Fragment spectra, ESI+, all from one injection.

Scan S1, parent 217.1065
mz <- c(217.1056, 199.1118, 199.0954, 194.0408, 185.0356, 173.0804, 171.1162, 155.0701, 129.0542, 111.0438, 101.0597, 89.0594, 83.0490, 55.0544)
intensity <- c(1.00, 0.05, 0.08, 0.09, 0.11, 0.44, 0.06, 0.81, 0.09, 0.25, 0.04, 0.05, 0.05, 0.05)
assignment <- c("C10H17O5+ precursor", NA, "C10H15O4+", NA, NA, "C8H13O4+", NA, "C8H11O3+", "C6H9O3+", "C6H7O2+", "C5H9O2+", "C4H9O2+", "C5H7O+", "C4H7+")
Interpretation: Tentatively Lactone G (AA-DEG), O=C1CCCCC(=O)OCCOCCO1 or a related isomer (C10H16O5, [M+H]+). Elutes at 655 s.
Chance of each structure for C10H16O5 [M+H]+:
- Lactone G (AA-DEG), O=C1CCCCC(=O)OCCOCCO1 (34%)
- none of these (66%)

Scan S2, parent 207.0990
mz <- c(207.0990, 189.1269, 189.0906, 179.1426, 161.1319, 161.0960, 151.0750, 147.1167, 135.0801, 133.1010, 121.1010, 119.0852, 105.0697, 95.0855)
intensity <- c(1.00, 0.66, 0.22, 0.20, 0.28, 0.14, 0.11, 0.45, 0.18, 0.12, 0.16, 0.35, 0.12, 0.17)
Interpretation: Ion formula probably C10H16NaO3+. Another ion of the same compound would help confirm this. Elutes at 656 s.

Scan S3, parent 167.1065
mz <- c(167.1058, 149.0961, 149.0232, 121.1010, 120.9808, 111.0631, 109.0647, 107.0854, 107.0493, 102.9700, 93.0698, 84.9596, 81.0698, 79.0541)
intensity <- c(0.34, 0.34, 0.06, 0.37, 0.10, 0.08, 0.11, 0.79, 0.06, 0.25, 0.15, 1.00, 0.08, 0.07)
assignment <- c("C10H15O2+ precursor", "C10H13O+", NA, "C9H13+", NA, NA, "C7H9O+", "C8H11+", "C7H7O+", NA, "C7H9+", NA, "C6H9+", "C6H7+")
Interpretation: Ion formula C10H15O2+; adduct and structure open. Elutes at 656 s.

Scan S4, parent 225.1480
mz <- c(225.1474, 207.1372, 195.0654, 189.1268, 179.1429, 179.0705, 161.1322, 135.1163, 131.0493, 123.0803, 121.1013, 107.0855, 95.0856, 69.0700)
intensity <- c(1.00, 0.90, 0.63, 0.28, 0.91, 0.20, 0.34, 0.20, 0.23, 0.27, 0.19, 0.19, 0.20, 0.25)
assignment <- c("C13H21O3+ precursor", "C13H19O2+", NA, "C13H17O+", "C12H19O+", NA, "C12H17+", "C10H15+", NA, "C8H11O+", "C9H13+", "C8H11+", "C7H11+", "C5H9+")
Interpretation: Likely formula C13H20O3 ([M+H]+, ion C13H21O3+). Elutes at 656 s.

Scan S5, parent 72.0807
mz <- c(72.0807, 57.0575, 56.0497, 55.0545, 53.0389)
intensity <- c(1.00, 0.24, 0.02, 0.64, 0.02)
assignment <- c("C4H10N+ precursor", NA, NA, "C4H7+", NA)
Interpretation: Likely formula C4H9N ([M+H]+, ion C4H10N+). Elutes at 657 s.
Chance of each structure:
- Pyrrolidine, C1CCNC1 as [M+H]+ (38%)
- 1-amino-2-methylpropan-2-ol, CC(C)(O)CN as [M+H-H2O]+ (5%)
- none of these (57%)

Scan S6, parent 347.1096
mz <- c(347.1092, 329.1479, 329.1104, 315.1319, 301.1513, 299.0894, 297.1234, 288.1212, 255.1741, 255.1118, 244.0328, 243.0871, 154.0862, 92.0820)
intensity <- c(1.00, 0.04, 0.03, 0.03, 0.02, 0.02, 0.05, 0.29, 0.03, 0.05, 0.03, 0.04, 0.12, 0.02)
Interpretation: Ion formula probably C16H20NaO7+. Another ion of the same compound would help confirm this. Elutes at 657 s.

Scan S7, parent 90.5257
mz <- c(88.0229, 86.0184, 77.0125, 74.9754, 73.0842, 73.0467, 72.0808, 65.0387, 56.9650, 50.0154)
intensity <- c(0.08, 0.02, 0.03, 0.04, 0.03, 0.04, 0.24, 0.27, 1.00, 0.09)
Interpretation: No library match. No confident formula. Elutes at 658 s.

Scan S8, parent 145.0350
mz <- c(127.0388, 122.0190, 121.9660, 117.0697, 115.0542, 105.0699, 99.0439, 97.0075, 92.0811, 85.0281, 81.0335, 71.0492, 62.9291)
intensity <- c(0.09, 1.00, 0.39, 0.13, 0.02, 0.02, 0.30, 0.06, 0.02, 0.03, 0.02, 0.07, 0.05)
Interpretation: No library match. No confident formula. Small ions: 99.0439 C5H7O2+, 71.0492 C4H7O+. Elutes at 659 s.

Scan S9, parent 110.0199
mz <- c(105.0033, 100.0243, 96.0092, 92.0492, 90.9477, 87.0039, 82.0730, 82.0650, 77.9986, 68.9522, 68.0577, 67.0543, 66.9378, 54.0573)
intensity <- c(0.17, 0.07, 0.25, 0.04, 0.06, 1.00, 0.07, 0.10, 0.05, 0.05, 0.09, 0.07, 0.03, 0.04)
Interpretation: Reads as magnesium adduct ion (MgC2H4N3O+). A better scan would help confirm this. Elutes at 660 s.

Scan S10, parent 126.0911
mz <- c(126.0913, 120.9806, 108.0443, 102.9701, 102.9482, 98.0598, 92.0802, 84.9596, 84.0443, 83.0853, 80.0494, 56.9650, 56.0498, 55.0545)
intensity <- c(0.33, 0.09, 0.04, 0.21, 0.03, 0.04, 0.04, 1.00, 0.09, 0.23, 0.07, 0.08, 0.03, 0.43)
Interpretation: Ion formula C7H12NO+; adduct and structure open. Much of the strong signal is not assigned to this ion. Elutes at 660 s.

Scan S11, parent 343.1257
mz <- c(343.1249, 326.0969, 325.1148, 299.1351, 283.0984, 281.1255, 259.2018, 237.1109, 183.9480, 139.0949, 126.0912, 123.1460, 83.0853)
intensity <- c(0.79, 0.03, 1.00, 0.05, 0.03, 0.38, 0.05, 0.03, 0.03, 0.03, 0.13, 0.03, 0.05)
assignment <- c("C16H20N2NaO5+ precursor", NA, "C16H18N2NaO4+", NA, NA, "C15H18N2NaO2+", NA, NA, NA, NA, "C7H12NO+", NA, "C6H11+")
Interpretation: Ion formula probably C16H20N2NaO5+. Another ion of the same compound would help confirm this. Elutes at 661 s.

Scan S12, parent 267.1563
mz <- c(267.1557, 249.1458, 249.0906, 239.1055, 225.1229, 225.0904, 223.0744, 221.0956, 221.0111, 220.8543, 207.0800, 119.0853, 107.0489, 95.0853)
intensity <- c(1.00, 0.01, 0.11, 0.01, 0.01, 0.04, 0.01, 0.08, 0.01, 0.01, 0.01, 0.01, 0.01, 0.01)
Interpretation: Ion formula probably C13H24NaO4+. This spectrum alone may not be enough to confirm it. Elutes at 661 s.

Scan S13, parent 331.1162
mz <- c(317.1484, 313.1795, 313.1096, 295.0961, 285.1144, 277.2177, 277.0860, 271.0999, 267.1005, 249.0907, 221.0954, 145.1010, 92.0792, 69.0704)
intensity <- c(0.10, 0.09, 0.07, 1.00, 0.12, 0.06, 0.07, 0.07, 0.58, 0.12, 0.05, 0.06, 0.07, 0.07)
assignment <- c(NA, NA, NA, "C18H15O4+", NA, NA, "C18H13O3+", NA, "C17H15O3+", "C17H13O2+", "C16H13O+", "C11H13+", NA, "C5H9+")
Interpretation: Likely formula C18H18O6 ([M+H]+, ion C18H19O6+). Elutes at 661 s.
Chance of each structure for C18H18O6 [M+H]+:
- O=C(O)CCc1ccc(O)c(-c2cc(CCC(=O)O)ccc2O)c1 (24%)
- O=C(O)CCc1ccc(Oc2cc(CCC(=O)O)ccc2O)cc1 (8%)
- none of these (68%)

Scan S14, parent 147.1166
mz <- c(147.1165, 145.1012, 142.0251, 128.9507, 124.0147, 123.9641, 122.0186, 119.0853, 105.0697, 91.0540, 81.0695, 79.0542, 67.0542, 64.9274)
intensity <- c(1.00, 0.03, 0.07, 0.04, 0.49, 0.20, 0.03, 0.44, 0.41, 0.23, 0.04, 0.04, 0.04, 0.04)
assignment <- c("C11H15+ precursor", NA, NA, NA, NA, NA, NA, "C9H11+", "C8H9+", "C7H7+", "C6H9+", "C6H7+", "C5H7+", NA)
Interpretation: Ion formula C11H15+; adduct and structure open. May be an in-source fragment. Elutes at 662 s.

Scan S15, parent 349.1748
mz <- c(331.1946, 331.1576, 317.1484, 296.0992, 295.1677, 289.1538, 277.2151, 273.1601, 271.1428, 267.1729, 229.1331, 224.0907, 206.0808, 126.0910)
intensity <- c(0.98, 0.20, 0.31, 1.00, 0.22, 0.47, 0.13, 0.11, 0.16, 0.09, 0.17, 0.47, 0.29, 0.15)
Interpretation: Ion formula probably C18H25N2O5+. Another ion of the same compound would help confirm this. Elutes at 662 s.

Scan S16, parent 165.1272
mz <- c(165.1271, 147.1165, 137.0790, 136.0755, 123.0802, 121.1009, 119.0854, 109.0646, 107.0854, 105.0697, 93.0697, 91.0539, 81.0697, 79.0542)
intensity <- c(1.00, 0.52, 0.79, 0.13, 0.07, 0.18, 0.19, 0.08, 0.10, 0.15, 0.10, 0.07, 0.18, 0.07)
assignment <- c("C11H17O+ precursor", "C11H15+", NA, NA, "C8H11O+", "C9H13+", "C9H11+", "C7H9O+", "C8H11+", "C8H9+", "C7H9+", "C7H7+", "C6H9+", "C6H7+")
Interpretation: Ion formula C11H17O+; adduct and structure open. Elutes at 662 s.

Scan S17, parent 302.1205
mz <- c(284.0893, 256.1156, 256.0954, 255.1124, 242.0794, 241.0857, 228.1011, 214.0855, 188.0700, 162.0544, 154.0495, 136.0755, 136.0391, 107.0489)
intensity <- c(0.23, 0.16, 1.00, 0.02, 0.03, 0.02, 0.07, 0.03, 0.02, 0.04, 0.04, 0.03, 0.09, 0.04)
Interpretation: Ion formula probably C16H17N2O4+. What was isolated is the M+1 isotope of that ion. Elutes at 662 s.

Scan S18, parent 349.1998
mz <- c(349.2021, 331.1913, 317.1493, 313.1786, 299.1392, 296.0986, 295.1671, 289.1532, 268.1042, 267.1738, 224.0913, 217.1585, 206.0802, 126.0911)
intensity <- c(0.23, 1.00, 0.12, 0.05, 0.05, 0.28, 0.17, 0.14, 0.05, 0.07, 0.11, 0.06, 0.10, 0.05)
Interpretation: Likely formula C20H28O5 ([M+H]+, ion C20H29O5+). Elutes at 663 s.

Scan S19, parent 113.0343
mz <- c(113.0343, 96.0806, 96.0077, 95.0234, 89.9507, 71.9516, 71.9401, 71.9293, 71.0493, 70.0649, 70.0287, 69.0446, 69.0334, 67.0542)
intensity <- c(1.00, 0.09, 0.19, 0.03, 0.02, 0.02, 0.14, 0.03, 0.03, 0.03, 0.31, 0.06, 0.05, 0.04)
assignment <- c("C4H5N2O2+ precursor", NA, "C4H2NO2+", "C4H3N2O+", NA, NA, NA, NA, NA, NA, "C3H4NO+", "C3H5N2+", NA, NA)
Interpretation: Tentatively Uracil, O=c1cc[nH]c(=O)[nH]1 (C4H4N2O2, [M+H]+). Elutes at 663 s.
Chance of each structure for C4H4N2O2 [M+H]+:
- Uracil, O=c1cc[nH]c(=O)[nH]1 (63%)
- none of these (37%)

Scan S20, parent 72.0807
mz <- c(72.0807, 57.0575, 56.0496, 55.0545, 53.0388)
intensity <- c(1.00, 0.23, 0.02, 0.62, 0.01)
assignment <- c("C4H10N+ precursor", NA, NA, "C4H7+", NA)
Interpretation: Likely formula C4H9N ([M+H]+, ion C4H10N+). Elutes at 664 s.
Chance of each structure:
- Pyrrolidine, C1CCNC1 as [M+H]+ (38%)
- 1-amino-2-methylpropan-2-ol, CC(C)(O)CN as [M+H-H2O]+ (5%)
- none of these (57%)

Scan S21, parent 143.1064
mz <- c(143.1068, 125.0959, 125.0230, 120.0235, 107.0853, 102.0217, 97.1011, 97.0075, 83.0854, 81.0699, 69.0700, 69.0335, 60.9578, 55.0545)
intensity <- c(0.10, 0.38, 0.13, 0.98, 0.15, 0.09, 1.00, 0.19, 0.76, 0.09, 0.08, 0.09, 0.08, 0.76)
assignment <- c("C8H15O2+ precursor", "C8H13O+", NA, NA, "C8H11+", NA, "C7H13+", NA, "C6H11+", "C6H9+", "C5H9+", "C4H5O+", NA, "C4H7+")
Interpretation: Likely formula C8H14O2 ([M+H]+, ion C8H15O2+). Elutes at 665 s.
Chance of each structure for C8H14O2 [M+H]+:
- CCCC1CCCC(=O)O1 (7%)
- gamma-Octanolactone, CCCCC1CCC(=O)O1 (4%)
- none of these (89%)

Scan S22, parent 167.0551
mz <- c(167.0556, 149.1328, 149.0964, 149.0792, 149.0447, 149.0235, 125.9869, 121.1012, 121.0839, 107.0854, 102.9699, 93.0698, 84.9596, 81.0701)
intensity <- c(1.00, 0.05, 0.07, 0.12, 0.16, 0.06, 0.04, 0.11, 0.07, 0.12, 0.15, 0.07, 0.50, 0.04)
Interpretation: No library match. No confident formula. Mass differences fit H2O to 149.0447. Small ions: 149.0447 C5H9O5+. Elutes at 665 s.

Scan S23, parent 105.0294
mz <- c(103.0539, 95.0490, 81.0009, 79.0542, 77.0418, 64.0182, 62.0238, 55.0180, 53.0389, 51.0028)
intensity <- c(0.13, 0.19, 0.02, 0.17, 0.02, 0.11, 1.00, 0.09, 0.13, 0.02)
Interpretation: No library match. No confident formula. Mass differences fit HNCO to 62.0238. Small ions: 55.0180 C3H3O+. Elutes at 665 s.

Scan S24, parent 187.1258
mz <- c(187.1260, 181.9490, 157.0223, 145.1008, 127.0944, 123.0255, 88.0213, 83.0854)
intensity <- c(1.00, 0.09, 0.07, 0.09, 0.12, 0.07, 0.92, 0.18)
assignment <- c("C9H19N2S+ precursor", NA, NA, NA, NA, NA, "C3H6NS+", "C6H11+")
Interpretation: Likely formula C9H18N2S ([M+H]+, ion C9H19N2S+). Elutes at 669 s.
Chance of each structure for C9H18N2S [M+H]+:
- N,4-diethyl-4-methyl-1,3-thiazinan-2-imine, CCN=C1NC(C)(CC)CCS1 (6%)
- CSCC(N)=NC1CCCCC1 (in silico) (5%)
- 3-cyclohexyl-1,1-dimethylthiourea, CN(C)C(=S)NC1CCCCC1 (4%)
- none of these (85%)

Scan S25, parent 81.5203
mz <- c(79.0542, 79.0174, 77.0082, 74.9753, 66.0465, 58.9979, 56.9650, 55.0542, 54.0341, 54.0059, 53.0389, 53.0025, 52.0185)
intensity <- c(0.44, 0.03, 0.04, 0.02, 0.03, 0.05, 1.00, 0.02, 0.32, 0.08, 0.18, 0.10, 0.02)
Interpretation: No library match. No confident formula. Elutes at 670 s.

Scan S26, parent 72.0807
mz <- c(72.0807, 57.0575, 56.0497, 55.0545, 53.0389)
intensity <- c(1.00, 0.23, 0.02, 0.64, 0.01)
assignment <- c("C4H10N+ precursor", NA, NA, "C4H7+", NA)
Interpretation: Likely formula C4H9N ([M+H]+, ion C4H10N+). Elutes at 671 s.
Chance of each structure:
- Pyrrolidine, C1CCNC1 as [M+H]+ (38%)
- 1-amino-2-methylpropan-2-ol, CC(C)(O)CN as [M+H-H2O]+ (5%)
- none of these (57%)

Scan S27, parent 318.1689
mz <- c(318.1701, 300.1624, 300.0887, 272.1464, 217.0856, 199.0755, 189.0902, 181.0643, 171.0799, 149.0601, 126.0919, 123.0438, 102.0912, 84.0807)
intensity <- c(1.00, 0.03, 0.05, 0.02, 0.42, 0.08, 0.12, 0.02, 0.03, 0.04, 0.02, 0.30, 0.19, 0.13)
assignment <- c("C18H24NO4+ precursor", NA, NA, NA, "C13H13O3+", "C13H11O2+", "C12H13O2+", NA, "C12H11O+", "C9H9O2+", "C7H12NO+", "C7H7O2+", "C5H12NO+", "C5H10N+")
Interpretation: Ion formula probably C18H24NO4+. Elutes at 671 s.

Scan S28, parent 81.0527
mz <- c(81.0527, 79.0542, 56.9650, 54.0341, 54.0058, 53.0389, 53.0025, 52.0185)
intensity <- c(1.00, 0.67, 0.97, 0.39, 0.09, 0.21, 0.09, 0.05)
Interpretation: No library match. No confident formula. Elutes at 675 s.

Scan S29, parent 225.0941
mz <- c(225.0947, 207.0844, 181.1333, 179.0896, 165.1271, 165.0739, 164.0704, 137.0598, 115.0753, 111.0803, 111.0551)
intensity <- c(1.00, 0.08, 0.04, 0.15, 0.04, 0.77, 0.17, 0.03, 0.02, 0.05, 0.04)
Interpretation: Ion formula C11H14NO4+; adduct and structure open. What was isolated is the M+1 isotope of that ion. Elutes at 676 s.

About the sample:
Organism or sample type: Homo sapiens
Material: stool
Treatment: omnivore diet
Extract: lyophilized
Method: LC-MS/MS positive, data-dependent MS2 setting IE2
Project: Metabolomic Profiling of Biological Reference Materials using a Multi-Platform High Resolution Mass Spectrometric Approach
Tags: Metabolomics, Biofluid
